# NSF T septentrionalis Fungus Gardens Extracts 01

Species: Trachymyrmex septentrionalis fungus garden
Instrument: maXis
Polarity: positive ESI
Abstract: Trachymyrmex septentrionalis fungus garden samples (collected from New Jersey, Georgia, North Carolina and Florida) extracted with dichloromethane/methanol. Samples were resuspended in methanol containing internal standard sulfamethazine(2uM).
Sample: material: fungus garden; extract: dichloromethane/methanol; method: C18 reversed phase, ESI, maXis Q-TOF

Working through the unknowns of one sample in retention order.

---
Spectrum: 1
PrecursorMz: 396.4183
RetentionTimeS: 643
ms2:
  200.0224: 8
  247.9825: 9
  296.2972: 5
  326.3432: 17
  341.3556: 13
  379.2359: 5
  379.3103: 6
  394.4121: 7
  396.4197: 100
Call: Ion formula probably C26H54NO+. A better scan would help confirm this.

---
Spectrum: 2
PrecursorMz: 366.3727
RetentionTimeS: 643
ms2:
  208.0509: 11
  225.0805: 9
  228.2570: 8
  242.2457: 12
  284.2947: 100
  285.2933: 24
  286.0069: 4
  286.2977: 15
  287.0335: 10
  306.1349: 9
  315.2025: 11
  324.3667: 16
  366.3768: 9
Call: Likely formula C24H47NO ([M+H]+, ion C24H48NO+). A better scan would help confirm this. (p = 0.84).
Fragment ions: 366.3768: C24H48NO+ (precursor); 284.2947: C18H38NO+
Possible structures for C24H47NO [M+H]+ (probability): 0.23 N-cyclohexyloctadecanamide, CCCCCCCCCCCCCCCCCC(=O)NC1CCCCC1; 0.77 something else

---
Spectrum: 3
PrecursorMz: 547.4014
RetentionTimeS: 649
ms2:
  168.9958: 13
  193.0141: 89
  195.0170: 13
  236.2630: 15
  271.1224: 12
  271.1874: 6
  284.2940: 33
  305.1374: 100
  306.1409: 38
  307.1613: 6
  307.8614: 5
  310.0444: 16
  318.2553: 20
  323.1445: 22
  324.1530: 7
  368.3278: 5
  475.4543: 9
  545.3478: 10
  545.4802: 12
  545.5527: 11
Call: Ion formula C33H55O6+; adduct and structure open. A better scan would help confirm this.

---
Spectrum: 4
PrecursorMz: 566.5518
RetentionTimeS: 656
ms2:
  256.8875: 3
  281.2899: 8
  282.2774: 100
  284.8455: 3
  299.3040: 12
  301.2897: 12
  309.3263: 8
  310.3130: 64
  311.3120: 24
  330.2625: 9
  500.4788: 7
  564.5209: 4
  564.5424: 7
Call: Ion formula C36H72NO3+; adduct and structure open. A better scan would help confirm this.

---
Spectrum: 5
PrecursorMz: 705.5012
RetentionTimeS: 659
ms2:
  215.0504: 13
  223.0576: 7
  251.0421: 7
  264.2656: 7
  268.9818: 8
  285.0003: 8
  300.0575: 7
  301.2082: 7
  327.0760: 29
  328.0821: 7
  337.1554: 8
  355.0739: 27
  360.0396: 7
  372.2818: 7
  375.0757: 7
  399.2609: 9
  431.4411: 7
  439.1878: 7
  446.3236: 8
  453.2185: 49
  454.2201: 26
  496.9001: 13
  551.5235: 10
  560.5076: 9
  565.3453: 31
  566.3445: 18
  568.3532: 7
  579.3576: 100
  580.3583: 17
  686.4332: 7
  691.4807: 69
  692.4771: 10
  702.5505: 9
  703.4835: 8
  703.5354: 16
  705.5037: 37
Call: Ion formula probably C45H70O4P+. A better scan would help confirm this.

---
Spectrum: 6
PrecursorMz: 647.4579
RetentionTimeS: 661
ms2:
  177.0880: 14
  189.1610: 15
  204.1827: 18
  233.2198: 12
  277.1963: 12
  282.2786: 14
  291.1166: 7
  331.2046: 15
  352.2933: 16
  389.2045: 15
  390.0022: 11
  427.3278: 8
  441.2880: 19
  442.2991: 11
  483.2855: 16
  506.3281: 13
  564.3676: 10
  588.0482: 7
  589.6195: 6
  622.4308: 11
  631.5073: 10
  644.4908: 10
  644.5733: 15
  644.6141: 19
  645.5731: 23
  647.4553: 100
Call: Ion formula probably C42H64O3P+. A better scan would help confirm this.

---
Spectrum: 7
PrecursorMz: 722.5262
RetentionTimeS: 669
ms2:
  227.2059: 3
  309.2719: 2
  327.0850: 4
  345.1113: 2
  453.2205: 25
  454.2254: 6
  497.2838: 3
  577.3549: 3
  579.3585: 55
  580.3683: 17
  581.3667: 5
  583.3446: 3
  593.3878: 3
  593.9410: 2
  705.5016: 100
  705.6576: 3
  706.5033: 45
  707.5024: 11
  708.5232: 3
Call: Ion formula probably C45H73NO4P+. Another ion of the same compound would help confirm this. (p = 0.56).
Fragment ions: 707.5024: C44H70NO4P+•; 705.5016: C45H70O4P+; 580.3683: C36H53O4P+•; 579.3585: C36H52O4P+; 453.2205: C27H34O4P+

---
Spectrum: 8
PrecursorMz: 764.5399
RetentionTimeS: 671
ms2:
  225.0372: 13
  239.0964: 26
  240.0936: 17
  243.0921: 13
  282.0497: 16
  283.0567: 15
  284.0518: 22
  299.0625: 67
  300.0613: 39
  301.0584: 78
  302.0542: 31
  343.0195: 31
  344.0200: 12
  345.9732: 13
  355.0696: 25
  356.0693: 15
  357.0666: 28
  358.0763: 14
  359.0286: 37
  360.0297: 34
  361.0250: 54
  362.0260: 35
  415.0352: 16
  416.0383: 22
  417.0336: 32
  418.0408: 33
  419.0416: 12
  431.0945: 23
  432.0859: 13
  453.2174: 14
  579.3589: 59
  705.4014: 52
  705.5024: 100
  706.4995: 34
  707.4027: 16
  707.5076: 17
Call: Ion formula probably C40H79NO10P+. A better scan would help confirm this.

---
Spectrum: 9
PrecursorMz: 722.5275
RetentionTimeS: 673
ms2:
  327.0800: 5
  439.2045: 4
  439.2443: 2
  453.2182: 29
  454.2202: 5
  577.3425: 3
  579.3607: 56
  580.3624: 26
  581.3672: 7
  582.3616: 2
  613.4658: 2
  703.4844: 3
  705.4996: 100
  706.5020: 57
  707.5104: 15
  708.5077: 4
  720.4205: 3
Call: Ion formula probably C45H73NO4P+. Another ion of the same compound would help confirm this. (p = 0.52).
Fragment ions: 705.4996: C45H70O4P+; 579.3607: C36H52O4P+; 453.2182: C27H34O4P+

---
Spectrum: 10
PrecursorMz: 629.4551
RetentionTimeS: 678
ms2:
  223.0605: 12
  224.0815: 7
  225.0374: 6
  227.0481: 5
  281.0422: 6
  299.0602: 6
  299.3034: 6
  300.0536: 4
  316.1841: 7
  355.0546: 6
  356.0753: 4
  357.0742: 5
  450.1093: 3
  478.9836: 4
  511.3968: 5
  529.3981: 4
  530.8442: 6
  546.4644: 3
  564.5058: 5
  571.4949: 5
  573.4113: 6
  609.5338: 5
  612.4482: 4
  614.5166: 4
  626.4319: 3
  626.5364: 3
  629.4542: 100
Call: Ion formula probably C40H62NaO4+. Another ion of the same compound would help confirm this.

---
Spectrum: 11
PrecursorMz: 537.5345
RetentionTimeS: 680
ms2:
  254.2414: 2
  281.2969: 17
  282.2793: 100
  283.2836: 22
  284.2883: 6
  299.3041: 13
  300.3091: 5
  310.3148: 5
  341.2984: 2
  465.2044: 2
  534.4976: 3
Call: [M+H]+ of C34H68N2O2; a weak lead is N-[2-(hexadecanoylamino)ethyl]hexadecanamide, CCCCCCCCCCCCCCCC(=O)NCCNC(=O)CCCCCCCCCCCCCCC or something close to it. A better scan would help confirm this. (p = 0.70).
Fragment ions: 299.3041: C18H39N2O+; 282.2793: C18H36NO+
Possible structures for C34H68N2O2 [M+H]+ (probability): 0.70 N-[2-(hexadecanoylamino)ethyl]hexadecanamide, CCCCCCCCCCCCCCCC(=O)NCCNC(=O)CCCCCCCCCCCCCCC; 0.30 something else

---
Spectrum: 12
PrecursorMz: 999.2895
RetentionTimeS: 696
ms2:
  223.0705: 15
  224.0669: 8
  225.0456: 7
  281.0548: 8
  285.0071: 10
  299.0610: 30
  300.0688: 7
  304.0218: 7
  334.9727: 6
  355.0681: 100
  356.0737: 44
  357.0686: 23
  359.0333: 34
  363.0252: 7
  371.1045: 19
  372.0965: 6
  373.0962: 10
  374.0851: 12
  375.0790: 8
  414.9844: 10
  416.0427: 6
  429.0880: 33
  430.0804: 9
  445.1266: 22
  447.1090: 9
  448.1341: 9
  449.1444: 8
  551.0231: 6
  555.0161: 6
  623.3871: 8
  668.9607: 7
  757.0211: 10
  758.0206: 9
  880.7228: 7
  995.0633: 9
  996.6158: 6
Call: Likely siloxane background ion. A better scan would help confirm this. (p = 0.93)

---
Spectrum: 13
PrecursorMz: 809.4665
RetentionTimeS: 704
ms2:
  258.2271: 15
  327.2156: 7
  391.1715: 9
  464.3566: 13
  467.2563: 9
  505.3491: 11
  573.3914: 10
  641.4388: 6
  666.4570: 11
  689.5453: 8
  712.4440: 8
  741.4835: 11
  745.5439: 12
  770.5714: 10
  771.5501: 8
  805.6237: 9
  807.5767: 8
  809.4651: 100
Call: Ion formula probably C41H70NaO14+. A better scan would help confirm this.
